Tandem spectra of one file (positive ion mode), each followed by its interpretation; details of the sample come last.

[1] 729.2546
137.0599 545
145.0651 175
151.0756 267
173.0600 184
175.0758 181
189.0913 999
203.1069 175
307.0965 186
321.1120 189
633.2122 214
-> Fragment formulas: 633.2122 C38H33O9+, 321.1120 C20H17O4+, 307.0965 C19H15O4+, 189.0913 C12H13O2+, 151.0756 C9H11O2+, 137.0599 C8H9O2+. Likely formula C40H40O13 ([M+H]+, ion C40H41O13+). Confidence 0.85. Collision energy 27.5.

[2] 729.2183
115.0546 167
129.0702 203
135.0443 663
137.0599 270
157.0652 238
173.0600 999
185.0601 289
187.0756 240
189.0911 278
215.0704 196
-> Assigned ions: 173.0600 C11H9O2+, 135.0443 C8H7O2+. Likely formula C39H36O14 ([M+H]+, ion C39H37O14+). Confidence 0.79. Collision energy 27.5.

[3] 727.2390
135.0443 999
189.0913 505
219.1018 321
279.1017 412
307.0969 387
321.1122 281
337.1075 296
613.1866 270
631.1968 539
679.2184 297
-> Assigned ions: 631.1968 C38H31O9+, 189.0913 C12H13O2+, 135.0443 C8H7O2+. Likely formula C40H38O13 ([M+H]+, ion C40H39O13+). Confidence 0.83. Collision energy 27.5.

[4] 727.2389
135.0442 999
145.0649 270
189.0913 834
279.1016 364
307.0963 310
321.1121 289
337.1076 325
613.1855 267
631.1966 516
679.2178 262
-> Likely formula C40H38O13 ([M+H]+, ion C40H39O13+). Confidence 0.83. Collision energy 27.5.

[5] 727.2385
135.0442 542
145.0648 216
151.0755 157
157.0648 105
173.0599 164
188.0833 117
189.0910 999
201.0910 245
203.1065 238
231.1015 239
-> Peaks explained: 231.1015 C14H15O3+, 203.1065 C13H15O2+, 201.0910 C13H13O2+, 189.0910 C12H13O2+, 145.0648 C10H9O+, 135.0442 C8H7O2+. Likely formula C40H38O13 ([M+H]+, ion C40H39O13+). Class: Furanoid lignans. Confidence 0.82. Collision energy 27.5.

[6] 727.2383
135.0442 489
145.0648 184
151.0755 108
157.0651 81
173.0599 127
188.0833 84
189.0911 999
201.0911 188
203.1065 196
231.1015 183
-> Fragment formulas: 203.1065 C13H15O2+, 201.0911 C13H13O2+, 189.0911 C12H13O2+, 135.0442 C8H7O2+. Likely formula C40H38O13 ([M+H]+, ion C40H39O13+). Class: Furanoid lignans. Confidence 0.82. Collision energy 27.5.

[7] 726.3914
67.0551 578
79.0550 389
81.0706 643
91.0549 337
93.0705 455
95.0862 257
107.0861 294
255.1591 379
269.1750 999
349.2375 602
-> Formula candidates: C33H60NO16+ 0.78. Assuming C33H60NO16+: fragments: 349.2375 C21H33O4+, 269.1750 C15H25O4+, 93.0705 C7H9+, 81.0706 C6H9+, 79.0550 C6H7+, 67.0551 C5H7+. Collision energy 27.5.

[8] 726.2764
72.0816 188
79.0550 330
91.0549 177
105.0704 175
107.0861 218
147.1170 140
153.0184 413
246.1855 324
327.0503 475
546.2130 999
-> Precursor loses C6H12O6 to 546.2130. Main product ions: 546.2130 C31H32NO8+, 327.0503 C17H11O7+, 153.0184 C7H5O4+, 79.0550 C6H7+. Likely formula C37H43NO14 ([M+H]+, ion C37H44NO14+). Confidence 0.80. Collision energy 27.5.

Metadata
Source given for the study: Zanthoxylum armatum
MS platform: Q Exactive
Dataset: Reference metabolome of Zanthoxylum armatum, several tissues, redundant spectra removed
